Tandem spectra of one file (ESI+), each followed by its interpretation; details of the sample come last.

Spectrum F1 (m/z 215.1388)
111.053=100.0% "C5H7N2O+ (C5H12O2 lost)"
111.092=17.8% "C6H11N2+ (C4H8O3 lost)"
112.110=14.7%
113.015=12.7%
113.034=18.3% "C4H5N2O2+ (C6H14O lost)"
114.042=33.8%
124.110=13.1%
126.078=31.1%
141.139=14.5% "C8H17N2+ (C2H2O3 lost)"
154.122=13.4% "C9H16NO+ (CH3NO2 lost)"
-> C10H19N2O3+; most likely C10H18N2O3 as [M+H]+. No structure assigned. It comes off at 4.0 min.

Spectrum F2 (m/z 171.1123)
105.961=29.0%
105.995=77.0%
108.044=40.9% "C6H6NO+ (C2H9NO lost)"
109.074=49.7%
112.076=13.7% "C6H10NO+ (C2H5NO lost)"
113.035=52.2% "C4H5N2O2+ (C4H10 lost)"
114.042=100.0%
115.050=42.3% "C4H7N2O2+ (C4H8 lost)"
125.057=52.1%
148.999=23.3%
-> C8H15N2O2+; most likely C8H14N2O2 as [M+H]+. No structure assigned. It comes off at 5.3 min.

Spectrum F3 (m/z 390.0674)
122.059=82.6% "C7H8NO+"
130.063=63.8%
146.986=41.0%
150.980=100.0%
166.954=68.0%
173.998=87.1%
186.121=43.0%
230.013=62.3% "C9H3F2N3NaO+ (C7H12O2S lost)"
258.007=95.6%
372.104=37.6%
-> [M+Na]+ of C16H15F2N3O3S, probably Pantoprazole sulfide, COc1ccnc(CSc2nc3ccc(OC(F)F)cc3[nH]2)c1OC. This ion alone may not settle the call. It comes off at 9.7 min.

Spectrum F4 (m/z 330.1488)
109.044=80.0% "C7H6F+ fluorobenzyl"
111.985=35.6%
121.029=37.1%
123.044=44.7%
123.060=85.5% "C8H8F+"
135.060=100.0% "C9H8F+ (C10H13NO3 lost)"
144.043=59.8% "C9H6NO+ (C10H15FO2 lost)"
161.075=35.4% "C11H10F+ (C8H11NO3 lost)"
163.090=51.6% "C11H12F+ (C8H9NO3 lost)"
192.117=60.7% "C12H15FN+ (C7H6O3 lost)"
-> [M+H]+ of C19H20FNO3, probably Paroxetine, Fc1ccc(C2CCNCC2COc2ccc3c(c2)OCO3)cc1. It comes off at 10.7 min.
Possible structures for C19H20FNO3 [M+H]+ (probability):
  Paroxetine, Fc1ccc(C2CCNCC2COc2ccc3c(c2)OCO3)cc1 0.78
  none of these 0.22

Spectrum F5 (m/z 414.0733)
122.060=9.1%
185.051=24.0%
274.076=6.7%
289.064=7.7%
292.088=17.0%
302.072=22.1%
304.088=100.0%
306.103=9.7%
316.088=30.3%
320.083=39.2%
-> Candidate ion formulas, none certain: C17H15F3N3O4S+ 0.12. It comes off at 10.8 min.

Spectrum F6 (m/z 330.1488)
103.054=27.4%
109.044=83.6% "C7H6F+"
121.063=37.1% "C8H9O+"
123.060=72.9% "C8H8F+"
135.060=100.0% "C9H8F+ (C10H13NO3 lost)"
136.065=33.0%
150.071=32.0% "C9H9FN+ (C10H12O3 lost)"
151.039=33.1% "C8H7O3+ (C11H14FN lost)"
176.116=33.6%
192.118=50.2% "C12H15FN+ (C7H6O3 lost)"
-> [M+H]+ of C19H20FNO3; best candidate, uncertain: Paroxetine, Fc1ccc(C2CCNCC2COc2ccc3c(c2)OCO3)cc1. It comes off at 10.8 min.
Possible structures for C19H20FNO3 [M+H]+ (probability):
  Paroxetine, Fc1ccc(C2CCNCC2COc2ccc3c(c2)OCO3)cc1 0.58
  none of these 0.42

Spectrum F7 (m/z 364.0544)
238.060=29.5%
260.062=100.0%
270.032=39.1%
288.058=63.9%
292.034=27.5%
298.028=37.0%
302.072=56.5% "C15H10F2N3O2+ (CH2OS lost)"
304.051=31.8% "C14H8F2N3O3+ (C2H4S lost)"
316.051=52.3% "C15H8F2N3O3+ (CH4S lost)"
332.026=33.1%
-> C16H12F2N3O3S+; most likely C16H11F2N3O3S as [M+H]+. No structure assigned. It comes off at 11.1 min.

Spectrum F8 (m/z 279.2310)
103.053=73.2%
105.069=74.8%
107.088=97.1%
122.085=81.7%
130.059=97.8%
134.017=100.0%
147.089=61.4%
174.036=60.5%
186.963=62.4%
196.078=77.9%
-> Tentative composition C18H31O2+. Some main peaks are unassigned, so the spectrum may be mixed. It comes off at 12.7 min.

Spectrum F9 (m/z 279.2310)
105.069=75.7% "C8H9+ (C10H22O2 lost)"
107.085=100.0% "C8H11+ (C10H20O2 lost)"
109.101=51.6% "C8H13+ (C10H18O2 lost)"
119.085=54.6% "C9H11+ (C9H20O2 lost)"
120.078=16.5%
121.102=20.5% "C9H13+ (C9H18O2 lost)"
122.044=18.3%
133.101=15.0% "C10H13+ (C8H18O2 lost)"
134.003=14.6%
136.098=22.0%
-> Tentative composition C18H31O2+. It comes off at 13.0 min.

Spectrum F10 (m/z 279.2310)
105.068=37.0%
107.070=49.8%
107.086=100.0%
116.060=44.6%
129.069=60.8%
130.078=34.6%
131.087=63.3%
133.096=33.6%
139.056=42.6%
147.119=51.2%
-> Tentative composition C18H31O2+. Some main peaks are unassigned, so the spectrum may be mixed. It comes off at 13.9 min.

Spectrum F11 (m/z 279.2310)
105.068=100.0% "C8H9+ (C10H22O2 lost)"
107.085=42.8% "C8H11+ (C10H20O2 lost)"
121.101=19.7% "C9H13+ (C9H18O2 lost)"
131.084=11.7% "C10H11+ (C8H20O2 lost)"
141.053=25.1%
163.084=10.9%
168.061=13.8%
185.050=16.0%
206.080=16.0%
264.064=10.8%
-> Tentative composition C18H31O2+. It comes off at 14.0 min.

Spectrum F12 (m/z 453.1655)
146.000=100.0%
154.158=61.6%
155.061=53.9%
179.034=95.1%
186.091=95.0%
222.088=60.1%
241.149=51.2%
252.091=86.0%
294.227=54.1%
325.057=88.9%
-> Small ions: 154.158 C10H20N+. It comes off at 14.6 min.

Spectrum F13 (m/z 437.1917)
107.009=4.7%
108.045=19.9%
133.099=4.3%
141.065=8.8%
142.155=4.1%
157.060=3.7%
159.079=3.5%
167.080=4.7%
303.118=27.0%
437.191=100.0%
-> Tentative composition C24H30NaO6+. This scan alone may not settle the call. It comes off at 14.7 min.

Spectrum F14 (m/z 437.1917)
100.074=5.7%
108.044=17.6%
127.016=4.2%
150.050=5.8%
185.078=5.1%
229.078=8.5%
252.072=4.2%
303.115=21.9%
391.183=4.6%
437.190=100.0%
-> Tentative composition C24H30NaO6+. This scan alone may not settle the call. It comes off at 14.8 min.

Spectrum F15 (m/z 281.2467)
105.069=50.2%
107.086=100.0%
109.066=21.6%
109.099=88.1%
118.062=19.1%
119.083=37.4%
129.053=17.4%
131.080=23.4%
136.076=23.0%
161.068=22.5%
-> C18H33O2+; most likely C18H32O2 as [M+H]+. No structure assigned. Some main peaks are unassigned, so the spectrum may be mixed. It comes off at 15.0 min.

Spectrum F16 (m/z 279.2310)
103.056=10.3%
105.068=25.6%
107.059=15.2%
107.085=62.6% "C8H11+ (C10H20O2 lost)"
109.066=30.1%
109.101=100.0% "C8H13+ (C10H18O2 lost)"
118.065=29.3%
121.100=25.7% "C9H13+ (C9H18O2 lost)"
145.098=36.3%
150.087=16.3%
-> Tentative composition C18H31O2+. It comes off at 15.6 min.

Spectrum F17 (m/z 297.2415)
105.069=80.7% "C8H9+ (C10H24O3 lost)"
107.085=100.0% "C8H11+ (C10H22O3 lost)"
109.100=95.2% "C8H13+ (C10H20O3 lost)"
111.080=20.1% "C7H11O+ (C11H22O2 lost)"
121.103=25.8%
123.042=29.4%
131.084=24.9% "C10H11+ (C8H22O3 lost)"
140.916=22.4%
144.060=22.3%
209.205=22.9%
-> Tentative composition C18H33O3+. It comes off at 15.8 min.

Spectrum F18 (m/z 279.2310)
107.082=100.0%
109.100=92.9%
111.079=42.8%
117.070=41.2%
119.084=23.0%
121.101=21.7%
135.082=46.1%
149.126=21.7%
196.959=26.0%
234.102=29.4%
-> Tentative composition C18H31O2+. Some main peaks are unassigned, so the spectrum may be mixed. It comes off at 16.3 min.

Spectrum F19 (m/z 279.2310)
105.069=100.0% "C8H9+ (C10H22O2 lost)"
107.086=70.9% "C8H11+ (C10H20O2 lost)"
109.064=15.7% "C7H9O+ (C11H22O lost)"
109.101=86.5% "C8H13+ (C10H18O2 lost)"
115.054=19.4% "C9H7+ (C9H24O2 lost)"
116.060=18.7%
119.082=30.5%
121.099=42.0%
129.073=12.4%
131.083=32.1%
-> C18H31O2+; most likely C18H30O2 as [M+H]+. No structure assigned. This scan alone may not settle the call. It comes off at 16.5 min.

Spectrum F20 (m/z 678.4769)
121.064=37.4% "C8H9O+"
133.085=100.0% "C6H13O3+"
135.079=7.9% "C9H11O+"
147.080=19.3% "C10H11O+"
149.095=16.8% "C10H13O+"
163.111=10.6% "C11H15O+"
165.091=20.3% "C10H13O2+"
177.112=11.8% "C8H17O4+"
247.204=81.5% "C17H27O+"
291.231=53.4% "C19H31O2+"
-> Tentatively CCCCCCCCCc1ccc(OCCOCCOCCOCCOCCOCCOCCOCCOCCOCCO)cc1 or a related isomer (C35H64O11, [M+NH4]+). This scan alone may not settle the call. It comes off at 17.8 min.
Possible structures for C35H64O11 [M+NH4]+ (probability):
  CCCCCCCCCc1ccc(OCCOCCOCCOCCOCCOCCOCCOCCOCCOCCO)cc1 0.27
  CC(C)CC(C)CC(C)c1ccc(OCCOCCOCCOCCOCCOCCOCCOCCOCCOCCO)cc1 0.05
  CCC(C)CCC(CC)c1ccc(OCCOCCOCCOCCOCCOCCOCCOCCOCCOCCO)cc1 0.05
  CCCCCCC(C)(C)c1ccc(OCCOCCOCCOCCOCCOCCOCCOCCOCCOCCO)cc1 0.03
  none of these 0.60

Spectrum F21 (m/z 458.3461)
119.049=4.7% "C8H7O+"
121.064=100.0% "C8H9O+"
121.099=4.3%
133.086=13.2%
135.079=11.0% "C9H11O+"
147.079=16.9% "C10H11O+"
149.095=5.8% "C10H13O+"
163.110=8.5% "C11H15O+"
165.090=9.5% "C10H13O2+"
247.206=10.2% "C17H27O+"
-> [M+NH4]+ of C25H44O6; best candidate, uncertain: CCCCCCCCCc1ccc(OCCOCCOCCOCCOCCO)cc1. It comes off at 18.3 min.
Possible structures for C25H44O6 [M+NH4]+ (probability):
  CCCCCCCCCc1ccc(OCCOCCOCCOCCOCCO)cc1 0.64
  none of these 0.36

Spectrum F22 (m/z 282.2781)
105.070=100.0% "C8H9+ (C10H27NO lost)"
107.085=70.9% "C8H11+ (C10H25NO lost)"
109.099=31.3%
110.072=57.4%
111.098=29.0%
114.090=86.9% "C6H12NO+ (C12H24 lost)"
116.048=60.1%
123.116=55.4% "C9H15+ (C9H21NO lost)"
128.102=33.2%
238.247=34.1%
-> Tentative composition C18H36NO+. It comes off at 20.5 min.

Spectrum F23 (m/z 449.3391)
133.028=25.0% "C8H5O2+"
171.079=53.7% "C12H11O+"
187.075=100.0% "C12H11O2+"
197.095=32.7% "C14H13O+"
211.074=30.5% "C14H11O2+"
221.095=36.3% "C16H13O+"
224.082=34.9%
225.090=43.8% "C15H13O2+"
235.111=28.2% "C17H15O+"
238.097=43.2%
-> C31H45O2+; most likely C31H44O2 as [M+H]+. No structure assigned. It comes off at 20.7 min.
Possible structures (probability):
  Phytonadione epoxide, (E,2S,3R)-, CC(=CCC12OC1(C)C(=O)c1ccccc1C2=O)CCCC(C)CCCC(C)CCCC(C)C as [M+H-H2O]+ 0.09
  CC(C=CCC(C)CCCC(C)CCCC(C)C)=CC=C1C(=O)c2ccccc2C(=O)C1C as [M+H]+ (in silico) 0.06
  C#CC(C)(CCCC(C)CCCC(C)CCCC(C)C)C1=C(C)C(=O)c2ccccc2C1=O as [M+H]+ 0.03
  none of these 0.82

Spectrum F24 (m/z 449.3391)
105.033=25.7% "C7H5O+"
133.027=24.8% "C8H5O2+"
171.079=47.7% "C12H11O+"
187.074=100.0% "C12H11O2+"
197.095=34.1% "C14H13O+"
211.074=24.6% "C14H11O2+"
221.095=29.7% "C16H13O+"
224.082=35.5%
225.090=46.4% "C15H13O2+"
238.098=37.5%
-> C31H45O2+; most likely C31H44O2 as [M+H]+. No structure assigned. Class: Prenol lipids. It comes off at 20.8 min.
Possible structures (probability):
  Phytonadione epoxide, (E,2S,3R)-, CC(=CCC12OC1(C)C(=O)c1ccccc1C2=O)CCCC(C)CCCC(C)CCCC(C)C as [M+H-H2O]+ 0.09
  CC(C=CCC(C)CCCC(C)CCCC(C)C)=CC=C1C(=O)c2ccccc2C(=O)C1C as [M+H]+ (in silico) 0.06
  C#CC(C)(CCCC(C)CCCC(C)CCCC(C)C)C1=C(C)C(=O)c2ccccc2C1=O as [M+H]+ 0.03
  none of these 0.82

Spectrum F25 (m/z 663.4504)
107.088=1.1%
307.108=1.3%
327.077=5.6%
383.138=14.5% "C22H24O4P+"
435.390=1.2%
439.201=48.0% "C26H32O4P+"
495.262=100.0% "C30H40O4P+ (C12H24 lost)"
496.265=2.3%
551.325=18.8% "C34H48O4P+ (C8H16 lost)"
607.390=2.3%
-> Likely Tris(2,4-di-tert-butylphenyl)phosphate, CC(C)(C)c1ccc(OP(=O)(Oc2ccc(C(C)(C)C)cc2C(C)(C)C)Oc2ccc(C(C)(C)C)cc2C(C)(C)C)c(C(C)(C)C)c1 or a close isomer (C42H63O4P, [M+H]+). Class: Organic phosphoric acids and derivatives. It comes off at 21.2 min.
Possible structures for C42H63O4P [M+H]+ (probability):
  Tris(2,4-di-tert-butylphenyl)phosphate, CC(C)(C)c1ccc(OP(=O)(Oc2ccc(C(C)(C)C)cc2C(C)(C)C)Oc2ccc(C(C)(C)C)cc2C(C)(C)C)c(C(C)(C)C)c1 0.43
  tris(3,5-ditert-butylphenyl) phosphate, CC(C)(C)c1cc(OP(=O)(Oc2cc(C(C)(C)C)cc(C(C)(C)C)c2)Oc2cc(C(C)(C)C)cc(C(C)(C)C)c2)cc(C(C)(C)C)c1 0.03
  none of these 0.54

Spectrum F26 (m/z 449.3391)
133.030=30.7%
159.078=35.8% "C11H11O+"
161.059=30.6% "C10H9O2+"
187.073=96.7% "C12H11O2+"
193.100=26.2% "C15H13+"
197.094=43.3% "C14H13O+"
224.083=100.0%
224.103=37.2%
225.092=46.5% "C15H13O2+"
238.096=27.8%
-> C31H45O2+; most likely C31H44O2 as [M+H]+. No structure assigned. It comes off at 21.6 min.
Possible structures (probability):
  CC(=CCC1=C(C)C(=O)c2ccccc2C1=O)CCC=C(C)CCCC(C)CCCC(C)C as [M+H]+ 0.27
  Phytonadione epoxide, (E,2S,3R)-, CC(=CCC12OC1(C)C(=O)c1ccccc1C2=O)CCCC(C)CCCC(C)CCCC(C)C as [M+H-H2O]+ 0.09
  none of these 0.64

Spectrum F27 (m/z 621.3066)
147.023=78.2%
147.119=37.4%
155.047=36.0% "C4H12O4P+"
175.028=36.2% "C3H13O4P2+"
223.050=100.0%
239.045=47.5%
279.114=38.6%
281.127=35.7% "C15H22O3P+"
397.065=81.8%
453.116=42.6%
-> Tentative composition C33H51O7P2+. This scan alone may not settle the call. It comes off at 22.4 min.
Possible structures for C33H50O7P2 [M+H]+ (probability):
  CC(C)(C)c1ccc(OP2OCC3(CO2)COP(=O)(Oc2ccc(C(C)(C)C)cc2C(C)(C)C)OC3)c(C(C)(C)C)c1 0.16
  none of these 0.84

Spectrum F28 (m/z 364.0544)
238.060=63.9%
260.063=81.8%
267.045=58.1%
270.030=55.6%
281.024=89.9%
282.030=55.2%
288.055=100.0% "C14H8F2N3O2+ (C2H4OS lost)"
289.069=80.6%
302.074=68.4% "C15H10F2N3O2+ (CH2OS lost)"
332.082=58.9% "C16H12F2N3O3+ (S lost)"
-> Tentative composition C16H12F2N3O3S+. This scan alone may not settle the call. It comes off at 22.8 min.

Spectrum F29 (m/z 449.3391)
105.034=60.9% "C7H5O+"
157.063=41.3% "C11H9O+"
187.074=100.0% "C12H11O2+"
197.097=60.1% "C14H13O+"
208.087=42.6%
211.071=44.9%
211.110=50.6% "C15H15O+"
213.089=42.4% "C14H13O2+"
224.081=48.4%
238.097=70.8%
-> Tentative composition C31H45O2+. This scan alone may not settle the call. It comes off at 23.6 min.
Possible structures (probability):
  CC(=CCC1=C(C)C(=O)c2ccccc2C1=O)CCC=C(C)CCCC(C)CCCC(C)C as [M+H]+ 0.22
  Phytonadione epoxide, (E,2S,3R)-, CC(=CCC12OC1(C)C(=O)c1ccccc1C2=O)CCCC(C)CCCC(C)CCCC(C)C as [M+H-H2O]+ 0.07
  none of these 0.71

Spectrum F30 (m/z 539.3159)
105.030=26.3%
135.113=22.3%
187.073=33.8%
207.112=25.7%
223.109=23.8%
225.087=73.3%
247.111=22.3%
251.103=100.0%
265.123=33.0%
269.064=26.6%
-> No annotation. It comes off at 23.8 min.

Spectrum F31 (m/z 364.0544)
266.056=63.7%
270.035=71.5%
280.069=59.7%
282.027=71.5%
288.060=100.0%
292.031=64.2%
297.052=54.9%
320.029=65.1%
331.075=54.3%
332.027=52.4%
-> Losses from the precursor: CH4O to 332.027. It comes off at 24.3 min.

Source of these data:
Study organism: Environmental
Instrument: Agilent 6545 LC/Q-TOF
Medium: GAM medium
Treatment: Pantoprazole
Study: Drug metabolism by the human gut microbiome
Keywords: Human microbiome, drug metabolism
MassIVE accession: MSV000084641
